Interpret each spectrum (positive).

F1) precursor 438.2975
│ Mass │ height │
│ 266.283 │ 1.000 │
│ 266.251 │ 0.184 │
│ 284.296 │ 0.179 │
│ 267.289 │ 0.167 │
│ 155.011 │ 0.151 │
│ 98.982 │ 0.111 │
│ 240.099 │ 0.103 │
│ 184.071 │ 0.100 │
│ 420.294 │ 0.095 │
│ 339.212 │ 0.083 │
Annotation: Likely formula C21H44NO6P ([M+H]+, ion C21H45NO6P+). Class: Glycerophospholipids. It comes off at 6.6 min.
Assigned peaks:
  184.071 C5H15NO4P+
  266.283 C18H36N+

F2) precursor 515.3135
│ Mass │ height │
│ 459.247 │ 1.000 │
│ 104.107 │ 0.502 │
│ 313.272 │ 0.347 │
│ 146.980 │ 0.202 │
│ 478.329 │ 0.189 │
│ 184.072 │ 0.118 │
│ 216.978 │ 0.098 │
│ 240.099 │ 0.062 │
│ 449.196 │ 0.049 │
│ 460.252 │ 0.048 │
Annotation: Mass differences fit C4H8 to 459.247. Fragments with one fitting formula: 104.107 C5H14NO+. Commonly read as 104.107 (choline), though other structures fit. No confident formula. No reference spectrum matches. It comes off at 6.6 min.

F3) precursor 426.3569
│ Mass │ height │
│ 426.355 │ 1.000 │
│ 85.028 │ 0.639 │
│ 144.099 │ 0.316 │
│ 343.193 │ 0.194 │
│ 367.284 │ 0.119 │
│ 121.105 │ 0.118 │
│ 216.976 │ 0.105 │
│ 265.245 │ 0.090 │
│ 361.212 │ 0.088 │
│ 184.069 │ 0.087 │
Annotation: Ion formula C25H48NO4+; adduct and structure open. It comes off at 6.9 min.

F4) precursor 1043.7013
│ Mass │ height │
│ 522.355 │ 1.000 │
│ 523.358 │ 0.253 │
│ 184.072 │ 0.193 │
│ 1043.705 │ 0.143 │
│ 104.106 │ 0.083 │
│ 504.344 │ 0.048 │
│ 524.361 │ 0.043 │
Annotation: Ion formula C52H105N2O14P2+; adduct and structure open. Much of the strong signal is not assigned to this ion. It comes off at 6.7 min.

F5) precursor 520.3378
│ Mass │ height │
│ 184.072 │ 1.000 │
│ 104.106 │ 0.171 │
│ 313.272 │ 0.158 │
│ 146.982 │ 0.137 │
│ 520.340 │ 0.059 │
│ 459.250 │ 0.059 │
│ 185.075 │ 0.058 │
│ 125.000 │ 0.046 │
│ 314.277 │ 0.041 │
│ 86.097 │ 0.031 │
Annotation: A weak lead: LPC 18:2, C26H50NO7P, [M+H]+. It comes off at 6.5 min.
Assigned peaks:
  104.106 C5H14NO+
  125.000 C2H6O4P+
  184.072 C5H15NO4P+
  313.272 C19H37O3+
  520.340 C26H51NO7P+ precursor

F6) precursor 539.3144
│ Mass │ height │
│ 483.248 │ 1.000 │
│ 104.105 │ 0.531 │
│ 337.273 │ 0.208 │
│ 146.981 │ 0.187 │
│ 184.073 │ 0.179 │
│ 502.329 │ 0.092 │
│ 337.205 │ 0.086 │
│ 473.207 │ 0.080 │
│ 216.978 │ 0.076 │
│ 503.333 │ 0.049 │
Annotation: Best ion formula, uncertain: C27H48NaO9+. Another ion of the same compound would help confirm this. Much of the strong signal is not assigned to this ion. It comes off at 6.4 min.

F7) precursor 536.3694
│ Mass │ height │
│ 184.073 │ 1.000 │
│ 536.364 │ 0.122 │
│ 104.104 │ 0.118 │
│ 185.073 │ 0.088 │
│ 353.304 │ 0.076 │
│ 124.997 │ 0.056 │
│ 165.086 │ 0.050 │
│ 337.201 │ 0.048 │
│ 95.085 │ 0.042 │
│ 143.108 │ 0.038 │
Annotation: A weak lead: LPC 19:1, C27H54NO7P, [M+H]+. It comes off at 7.1 min.
Assigned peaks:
  95.085 C7H11+
  184.073 C5H15NO4P+
  353.304 C22H41O3+
  536.364 C27H55NO7P+ precursor

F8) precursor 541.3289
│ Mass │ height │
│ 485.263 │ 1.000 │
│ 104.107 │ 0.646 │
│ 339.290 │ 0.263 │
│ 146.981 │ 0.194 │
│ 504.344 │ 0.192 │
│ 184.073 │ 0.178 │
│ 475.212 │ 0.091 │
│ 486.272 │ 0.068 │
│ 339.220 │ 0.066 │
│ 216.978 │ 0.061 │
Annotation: Mass differences fit C4H8 to 485.263. Fragments with one fitting formula: 104.107 C5H14NO+. Commonly read as 104.107 (choline), though other structures fit. No confident formula. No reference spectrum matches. It comes off at 6.7 min.

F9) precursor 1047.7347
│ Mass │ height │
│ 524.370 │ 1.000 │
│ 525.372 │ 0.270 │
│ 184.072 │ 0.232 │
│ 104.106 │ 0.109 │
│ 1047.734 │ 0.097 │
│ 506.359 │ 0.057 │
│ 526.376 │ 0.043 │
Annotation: Ion formula C52H109N2O14P2+; adduct and structure open. Much of the strong signal is not assigned to this ion. It comes off at 7.3 min.

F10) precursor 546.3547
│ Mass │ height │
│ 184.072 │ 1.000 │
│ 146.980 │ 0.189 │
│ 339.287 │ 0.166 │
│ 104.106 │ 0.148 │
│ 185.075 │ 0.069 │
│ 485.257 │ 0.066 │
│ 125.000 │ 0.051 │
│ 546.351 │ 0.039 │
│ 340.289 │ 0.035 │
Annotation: Probably LPC 20:3, C28H52NO7P, as [M+H]+. It comes off at 6.6 min.
Assigned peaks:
  104.106 C5H14NO+
  125.000 C2H6O4P+
  184.072 C5H15NO4P+
  339.287 C21H39O3+
  546.351 C28H53NO7P+ precursor

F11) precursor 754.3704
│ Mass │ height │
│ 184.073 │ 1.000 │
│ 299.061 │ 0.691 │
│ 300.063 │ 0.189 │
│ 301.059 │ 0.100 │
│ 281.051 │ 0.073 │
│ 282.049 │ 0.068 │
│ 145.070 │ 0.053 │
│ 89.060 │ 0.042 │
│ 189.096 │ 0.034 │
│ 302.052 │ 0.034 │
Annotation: Reads as siloxane background ion. This scan alone may not settle the call. It comes off at 7.4 min.

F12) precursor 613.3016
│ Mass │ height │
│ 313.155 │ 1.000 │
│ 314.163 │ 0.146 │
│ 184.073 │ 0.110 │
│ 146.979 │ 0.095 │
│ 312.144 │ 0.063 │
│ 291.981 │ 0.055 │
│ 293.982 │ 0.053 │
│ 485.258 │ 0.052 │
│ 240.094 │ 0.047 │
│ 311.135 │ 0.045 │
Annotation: Likely formula C35H40N4O6 ([M+H]+, ion C35H41N4O6+). Class: Tetrapyrroles and derivatives. This scan alone may not settle the call. It comes off at 6.6 min.
Structure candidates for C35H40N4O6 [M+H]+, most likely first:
  0.28 C=CC1=C(C)C(=Cc2[nH]c(Cc3[nH]c(C=C4NC(=O)C(C)=C4C=C)c(C)c3CCC(=O)OC)c(CCC(=O)OC)c2C)NC1=O
  0.13 C=CC1=C(C)C(=O)NC1=Cc1[nH]c(Cc2[nH]c(C=C3NC(=O)C(C)=C3C=C)c(C)c2CCC(=O)OC)c(CCC(=O)OC)c1C
  0.06 C=CC1=C(C)C(=Cc2[nH]c(Cc3[nH]c(C=C4NC(=O)C(C=C)=C4C)c(C)c3CCC(=O)OC)c(CCC(=O)OC)c2C)NC1=O
  0.05 C=CC1=C(C)C(=O)NC1=Cc1[nH]c(Cc2[nH]c(C=C3NC(=O)C(C)=C3C=C)c(C)c2CC(C)C(=O)O)c(CC(C)C(=O)O)c1C
  0.04 C=CC1=C(C)C(=Cc2[nH]c(Cc3[nH]c(C=C4NC(=O)C(C=C)=C4C)c(C)c3C(C)CC(=O)O)c(C(C)CC(=O)O)c2C)NC1=O
  0.44 something else
Assigned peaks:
  312.144 C15H22NO6+
  314.163 C21H20N3+

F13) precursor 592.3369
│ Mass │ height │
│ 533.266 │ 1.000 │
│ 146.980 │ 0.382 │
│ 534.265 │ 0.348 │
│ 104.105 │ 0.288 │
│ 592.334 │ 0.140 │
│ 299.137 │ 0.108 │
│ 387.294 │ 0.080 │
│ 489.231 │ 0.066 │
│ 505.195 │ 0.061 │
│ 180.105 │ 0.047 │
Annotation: A weak lead: LPC 22:5, C30H52NO7P, [M+Na]+. It comes off at 6.5 min.
Assigned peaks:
  146.980 C2H5NaO4P+
  533.266 C27H43NaO7P+
  592.334 C30H52NNaO7P+ precursor

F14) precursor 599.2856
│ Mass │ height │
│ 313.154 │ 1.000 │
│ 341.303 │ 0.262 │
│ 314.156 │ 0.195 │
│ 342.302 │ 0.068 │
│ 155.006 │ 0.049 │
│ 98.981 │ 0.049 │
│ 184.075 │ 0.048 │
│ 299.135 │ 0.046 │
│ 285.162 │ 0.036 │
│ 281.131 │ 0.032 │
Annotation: Tentatively C=CC1=C(C)C(=Cc2[nH]c(Cc3[nH]c(C=C4NC(=O)C(C)=C4C=C)c(C)c3CCC(=O)O)c(CCC(=O)OC)c2C)NC1=O or a related isomer (C34H38N4O6, [M+H]+). Class: Tetrapyrroles and derivatives. It comes off at 6.9 min.
Structure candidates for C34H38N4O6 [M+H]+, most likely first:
  0.18 C=CC1=C(C)C(=Cc2[nH]c(Cc3[nH]c(C=C4NC(=O)C(C)=C4C=C)c(C)c3CCC(=O)O)c(CCC(=O)OC)c2C)NC1=O
  0.10 C=CC1=C(C)C(=O)NC1=Cc1[nH]c(C(C)c2[nH]c(C=C3NC(=O)C(C)=C3C=C)c(C)c2CCC(=O)O)c(CCC(=O)O)c1C
  0.08 C=CC1=C(C)C(=Cc2[nH]c(Cc3[nH]c(C=C4NC(=O)C(C)=C4C=C)c(C)c3CCC(=O)OC)c(CCC(=O)O)c2C)NC1=O
  0.05 C=CC1=C(C)C(=O)NC1=Cc1[nH]c(Cc2[nH]c(C=C3NC(=O)C(C)=C3C=C)c(C)c2CCC(=O)OC)c(CCC(=O)O)c1C
  0.59 something else
Assigned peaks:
  184.075 C12H10NO+
  299.135 C12H19N4O5+
  313.154 C18H21N2O3+

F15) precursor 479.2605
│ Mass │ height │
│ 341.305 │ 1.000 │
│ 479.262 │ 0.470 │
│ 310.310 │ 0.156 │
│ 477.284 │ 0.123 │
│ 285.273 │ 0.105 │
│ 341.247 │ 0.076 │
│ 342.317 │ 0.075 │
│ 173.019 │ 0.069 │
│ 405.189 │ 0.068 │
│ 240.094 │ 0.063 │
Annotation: Ion formula C24H40NaO8+; adduct and structure open. Another ion of the same compound would help confirm this. Much of the strong signal is not assigned to this ion. It comes off at 7.0 min.

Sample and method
Organism: Homo sapiens
MS platform: maXis
Material: plasma
Dataset: S aureus infection biomarkers
Keywords: GNPS, Metabolomics, plasma, human
Accession: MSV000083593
